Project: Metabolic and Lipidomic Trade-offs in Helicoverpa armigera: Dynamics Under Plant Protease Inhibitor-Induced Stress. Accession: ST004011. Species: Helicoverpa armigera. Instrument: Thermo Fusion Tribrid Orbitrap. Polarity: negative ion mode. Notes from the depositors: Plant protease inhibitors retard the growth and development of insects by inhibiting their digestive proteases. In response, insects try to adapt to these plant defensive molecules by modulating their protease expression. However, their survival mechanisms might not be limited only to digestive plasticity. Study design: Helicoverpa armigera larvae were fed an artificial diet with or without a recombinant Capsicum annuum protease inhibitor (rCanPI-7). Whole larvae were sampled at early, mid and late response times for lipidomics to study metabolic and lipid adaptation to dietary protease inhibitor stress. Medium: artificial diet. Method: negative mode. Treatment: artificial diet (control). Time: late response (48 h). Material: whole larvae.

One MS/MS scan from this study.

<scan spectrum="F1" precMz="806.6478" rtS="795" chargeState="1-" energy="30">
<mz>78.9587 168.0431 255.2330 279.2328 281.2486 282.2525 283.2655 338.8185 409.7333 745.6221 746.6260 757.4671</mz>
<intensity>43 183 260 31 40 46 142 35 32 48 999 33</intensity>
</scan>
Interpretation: Probably SM 38:0;O2, C43H89N2O6P, as [M+HCOO]-. The selected precursor is its M+1 isotope peak. Confidence 0.86.
